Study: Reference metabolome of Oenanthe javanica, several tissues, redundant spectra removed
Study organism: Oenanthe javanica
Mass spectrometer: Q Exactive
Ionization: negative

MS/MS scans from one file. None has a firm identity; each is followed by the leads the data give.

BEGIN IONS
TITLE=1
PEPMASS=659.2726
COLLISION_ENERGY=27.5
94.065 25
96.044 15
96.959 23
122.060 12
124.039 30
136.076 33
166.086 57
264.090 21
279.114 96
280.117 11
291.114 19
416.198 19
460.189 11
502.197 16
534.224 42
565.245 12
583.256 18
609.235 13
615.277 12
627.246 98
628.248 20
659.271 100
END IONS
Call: Formula candidates: C35H39N4O9- (score 0.13, explains 83%).

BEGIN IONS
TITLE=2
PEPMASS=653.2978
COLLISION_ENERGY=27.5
417.172 4
418.180 14
431.189 6 C28H23N4O-
432.195 16
433.202 21 C27H29O5-
447.221 7
461.198 97
462.201 18
475.213 16
476.221 5
491.210 8
520.211 38 C28H30N3O7-
521.213 8
534.227 8 C29H32N3O7-
535.233 12 C29H33N3O7-•
552.238 23
553.238 3
566.252 10
567.261 93 C33H35N4O5- loss of C4H6O2
568.264 20
621.273 5 C36H37N4O6- loss of CH4O
653.298 100 precursor
END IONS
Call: Ion formula probably C37H41N4O7-.

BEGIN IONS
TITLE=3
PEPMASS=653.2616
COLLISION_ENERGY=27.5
59.012 4
61.987 5
143.071 6
291.198 5
446.174 6
447.185 9 C30H25NO3-•
475.177 30
476.183 5
489.189 7
493.189 23
494.189 4 C33H24N3O2-
534.191 7 C31H26N4O5-•
545.218 4 C32H33O8-
552.202 23 C31H28N4O6-•
553.206 5
566.219 7 C34H32NO7- loss of C2H5N3O
567.225 68 C32H31N4O6- loss of C4H6O2
568.227 12
577.245 27 C34H33N4O5- loss of C2H4O3
578.245 6
621.232 6
653.261 100 precursor
END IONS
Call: Ion formula probably C36H37N4O8-.

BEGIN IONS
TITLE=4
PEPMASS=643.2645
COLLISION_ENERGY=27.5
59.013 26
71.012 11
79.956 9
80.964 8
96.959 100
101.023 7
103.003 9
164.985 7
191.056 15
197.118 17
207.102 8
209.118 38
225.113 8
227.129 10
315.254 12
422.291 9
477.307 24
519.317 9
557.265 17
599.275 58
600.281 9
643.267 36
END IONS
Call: Precursor loses CO2 to 599.275, C3H2O3 to 557.265.

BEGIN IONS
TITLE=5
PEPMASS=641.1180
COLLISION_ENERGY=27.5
59.012 4
69.033 10
96.959 15
97.028 4
107.013 3
116.928 4
151.003 7
185.008 8 C7H5O6-
191.055 4
243.029 7 C13H7O5-
271.025 10
272.033 4
300.027 47 C15H8O7-•
301.031 5
314.043 5
315.051 100 C16H11O7-
316.054 8
357.061 5 C18H13O8-
479.118 4
561.161 62 C27H29O13- loss of SO3
562.164 8
641.119 16 precursor
END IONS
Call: Ion C27H29O16S-, likely [M-H]- of C27H30O16S; structure open.

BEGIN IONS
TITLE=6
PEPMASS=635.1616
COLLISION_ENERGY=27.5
96.959 5
255.030 12
256.037 4
283.025 5
284.033 96 C15H8O6-•
285.038 11
297.041 5 C16H9O6-
298.048 2
299.056 100 C16H11O6-
300.060 8
593.151 6 C27H29O15- loss of C2H2O
635.161 60 precursor
END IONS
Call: [M-H]- of C29H32O16; a weak lead is COc1ccc(-c2cc(=O)c3c(O)cc(OC4OC(COC(C)=O)C(O)C(O)C4OC4OCC(O)(CO)C4O)cc3o2)cc1O or something close to it. Class: Flavonoids.

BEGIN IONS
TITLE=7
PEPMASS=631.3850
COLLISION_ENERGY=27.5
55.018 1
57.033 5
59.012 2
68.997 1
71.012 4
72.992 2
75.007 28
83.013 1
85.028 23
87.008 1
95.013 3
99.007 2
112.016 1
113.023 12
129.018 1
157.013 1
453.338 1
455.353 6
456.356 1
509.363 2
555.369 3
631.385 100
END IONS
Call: The ion is C36H55O9-.

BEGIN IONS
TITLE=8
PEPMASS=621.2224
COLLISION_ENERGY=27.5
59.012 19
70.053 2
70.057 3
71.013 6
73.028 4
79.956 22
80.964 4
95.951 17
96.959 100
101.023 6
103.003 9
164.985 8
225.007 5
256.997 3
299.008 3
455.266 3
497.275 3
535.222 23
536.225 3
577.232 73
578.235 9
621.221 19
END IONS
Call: Ion formula probably C27H41O14S-.

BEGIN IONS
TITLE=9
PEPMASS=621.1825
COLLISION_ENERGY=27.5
59.013 14
61.987 18
69.033 14
71.012 7
96.959 22
202.998 7
229.086 15
273.077 8 C15H13O5-
284.032 15 C15H8O6-•
296.032 7
299.056 20 C16H11O6-
309.040 16
311.057 13 C17H11O6-
325.071 16 C18H13O6-
336.028 13
337.035 19
351.050 30 C19H11O7-
352.057 7
425.088 100 C22H17O9-
426.093 10
589.158 11 C28H29O14- loss of CH4O
621.184 7 precursor
END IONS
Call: Ion formula probably C29H33O15-.

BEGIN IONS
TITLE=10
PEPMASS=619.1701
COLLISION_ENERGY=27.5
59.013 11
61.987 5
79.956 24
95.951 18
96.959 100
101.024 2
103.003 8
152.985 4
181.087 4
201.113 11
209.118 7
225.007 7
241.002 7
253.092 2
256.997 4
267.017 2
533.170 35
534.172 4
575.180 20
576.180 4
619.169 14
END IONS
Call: Ion formula probably C26H35O15S-.

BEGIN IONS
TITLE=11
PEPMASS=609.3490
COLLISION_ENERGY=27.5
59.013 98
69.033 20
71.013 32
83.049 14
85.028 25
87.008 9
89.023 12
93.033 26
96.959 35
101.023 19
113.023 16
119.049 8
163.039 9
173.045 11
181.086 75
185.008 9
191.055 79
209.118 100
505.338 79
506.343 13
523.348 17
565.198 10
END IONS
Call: Ion formula probably C29H53O13-. The call may need more than this one scan.

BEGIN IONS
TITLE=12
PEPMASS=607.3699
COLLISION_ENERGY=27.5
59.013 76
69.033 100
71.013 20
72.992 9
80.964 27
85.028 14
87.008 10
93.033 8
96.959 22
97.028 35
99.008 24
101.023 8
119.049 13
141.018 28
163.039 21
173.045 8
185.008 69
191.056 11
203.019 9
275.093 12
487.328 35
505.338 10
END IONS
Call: Formula candidates: C31H51N4O8- (score 0.09, explains 84%).

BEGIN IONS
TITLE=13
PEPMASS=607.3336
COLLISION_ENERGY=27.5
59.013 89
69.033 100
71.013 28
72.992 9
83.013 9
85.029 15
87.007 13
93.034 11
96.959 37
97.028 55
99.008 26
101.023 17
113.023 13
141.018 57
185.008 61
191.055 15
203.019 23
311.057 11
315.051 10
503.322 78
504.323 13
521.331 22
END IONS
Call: Formula candidates: C30H47N4O9- (score 0.08, explains 91%).

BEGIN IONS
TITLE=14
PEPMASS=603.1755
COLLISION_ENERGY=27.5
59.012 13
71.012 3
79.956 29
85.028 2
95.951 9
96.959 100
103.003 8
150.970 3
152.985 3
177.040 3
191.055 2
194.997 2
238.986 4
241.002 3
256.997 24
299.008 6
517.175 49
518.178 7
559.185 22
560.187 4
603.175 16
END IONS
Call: Ion formula probably C26H35O14S-.

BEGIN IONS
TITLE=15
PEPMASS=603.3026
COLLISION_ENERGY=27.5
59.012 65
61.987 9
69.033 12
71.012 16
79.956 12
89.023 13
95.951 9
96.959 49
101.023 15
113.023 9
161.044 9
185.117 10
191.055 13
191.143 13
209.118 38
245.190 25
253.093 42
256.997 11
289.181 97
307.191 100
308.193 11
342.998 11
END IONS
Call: Formula candidates: C30H43N4O9- (score 0.10, explains 79%).
